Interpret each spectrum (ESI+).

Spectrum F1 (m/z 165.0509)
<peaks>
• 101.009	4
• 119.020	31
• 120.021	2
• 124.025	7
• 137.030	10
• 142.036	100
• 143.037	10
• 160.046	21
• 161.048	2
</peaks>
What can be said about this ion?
Probably not a sample metabolite as such: magnesium adduct ion, MgC6H9N2O2+. Retention 763 s.

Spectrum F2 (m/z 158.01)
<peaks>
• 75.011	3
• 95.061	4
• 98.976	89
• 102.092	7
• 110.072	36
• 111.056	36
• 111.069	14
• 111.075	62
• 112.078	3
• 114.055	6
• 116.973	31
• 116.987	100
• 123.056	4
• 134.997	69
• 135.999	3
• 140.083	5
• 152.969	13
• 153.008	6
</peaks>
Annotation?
Probably not a sample metabolite as such: calcium adduct ion, CaC2H9NO3Na+. Retention 764 s.

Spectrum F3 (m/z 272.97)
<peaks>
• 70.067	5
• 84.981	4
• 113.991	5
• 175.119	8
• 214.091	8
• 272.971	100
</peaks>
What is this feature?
Likely inorganic or metal-containing ion. A better scan would help confirm this. Retention 764 s.

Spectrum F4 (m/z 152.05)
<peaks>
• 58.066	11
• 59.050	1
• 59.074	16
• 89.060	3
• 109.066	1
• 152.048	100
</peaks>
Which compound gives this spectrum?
Small ions: 89.060 C4H9O2+, 59.050 C3H7O+. Possible markers: 89.060 (polyethylene glycol unit). Retention 765 s.

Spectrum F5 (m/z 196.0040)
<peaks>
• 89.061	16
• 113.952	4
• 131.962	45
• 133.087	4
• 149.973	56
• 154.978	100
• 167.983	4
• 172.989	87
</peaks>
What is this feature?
Likely inorganic or metal-containing ion. Retention 766 s.

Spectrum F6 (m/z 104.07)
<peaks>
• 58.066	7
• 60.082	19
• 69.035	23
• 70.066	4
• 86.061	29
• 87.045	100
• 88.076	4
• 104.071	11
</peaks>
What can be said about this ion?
Small ions: 87.045 C4H7O2+, 86.061 C4H8NO+. Retention 767 s.

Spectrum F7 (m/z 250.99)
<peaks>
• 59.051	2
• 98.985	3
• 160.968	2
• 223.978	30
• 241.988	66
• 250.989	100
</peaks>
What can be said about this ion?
Likely inorganic or metal-containing ion. Retention 768 s.

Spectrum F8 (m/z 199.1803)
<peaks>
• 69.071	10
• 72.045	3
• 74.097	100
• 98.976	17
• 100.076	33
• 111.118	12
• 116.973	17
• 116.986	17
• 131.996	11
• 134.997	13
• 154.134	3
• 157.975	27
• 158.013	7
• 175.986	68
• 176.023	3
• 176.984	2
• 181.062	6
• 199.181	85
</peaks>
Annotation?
Small ions: 111.118 C8H15+, 100.076 C5H10NO+, 74.097 C4H12N+, 69.071 C5H9+. Retention 769 s.

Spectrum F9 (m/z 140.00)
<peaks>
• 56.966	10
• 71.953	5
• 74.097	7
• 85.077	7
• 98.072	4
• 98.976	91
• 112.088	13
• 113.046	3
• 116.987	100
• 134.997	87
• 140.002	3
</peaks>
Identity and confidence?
Likely inorganic or metal-containing ion. Retention 770 s.

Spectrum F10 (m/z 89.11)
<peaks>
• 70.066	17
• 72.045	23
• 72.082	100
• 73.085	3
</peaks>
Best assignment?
Small ions: 72.082 C4H10N+. Retention 770 s.

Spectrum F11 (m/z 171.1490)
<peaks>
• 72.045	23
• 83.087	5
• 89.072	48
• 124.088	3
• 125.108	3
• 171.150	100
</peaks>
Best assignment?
Small ions: 125.108 C7H13N2+, 89.072 C3H9N2O+, 83.087 C6H11+, 72.045 C3H6NO+. Retention 771 s.

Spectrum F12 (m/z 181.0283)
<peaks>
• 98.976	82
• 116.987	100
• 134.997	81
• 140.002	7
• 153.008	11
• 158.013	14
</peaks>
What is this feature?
Probably not a sample metabolite as such: calcium adduct ion, CaC6H9N2O2+. Retention 771 s.

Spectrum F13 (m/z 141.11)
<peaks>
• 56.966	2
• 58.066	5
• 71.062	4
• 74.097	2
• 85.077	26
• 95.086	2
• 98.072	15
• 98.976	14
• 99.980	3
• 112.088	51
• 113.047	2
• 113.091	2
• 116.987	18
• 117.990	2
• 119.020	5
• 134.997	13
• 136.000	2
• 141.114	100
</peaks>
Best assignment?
Unknown. Retention 772 s.

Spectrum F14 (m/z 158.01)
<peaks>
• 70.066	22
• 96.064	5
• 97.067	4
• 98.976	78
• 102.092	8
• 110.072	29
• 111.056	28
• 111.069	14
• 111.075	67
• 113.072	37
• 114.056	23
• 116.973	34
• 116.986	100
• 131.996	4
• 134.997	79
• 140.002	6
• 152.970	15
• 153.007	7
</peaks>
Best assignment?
Probably not a sample metabolite as such: calcium adduct ion, CaC2H9NO3Na+. Retention 774 s.

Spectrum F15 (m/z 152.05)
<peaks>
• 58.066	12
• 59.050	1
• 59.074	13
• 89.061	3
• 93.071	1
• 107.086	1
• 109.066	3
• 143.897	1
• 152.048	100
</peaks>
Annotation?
Small ions: 89.061 C4H9O2+, 59.050 C3H7O+. Possible markers: 89.061 (polyethylene glycol unit). Retention 775 s.

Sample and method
Organism: Avena barbata
Mass spectrometer: Q Exactive
Study design: Root exudates of hydroponically grown wild oat (Avena barbata) were profiled at four developmental stages. The design compares exudate metabolite profiles across growth time (3, 6, 9, 12 weeks) with four replicates each.
Preparation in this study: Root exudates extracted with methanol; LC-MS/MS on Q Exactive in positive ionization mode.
Method: positive mode, MS/MS, Q Exactive
Setting: hydroponic culture
Time: 6 weeks
Extract: methanol
Material: root exudate
Study: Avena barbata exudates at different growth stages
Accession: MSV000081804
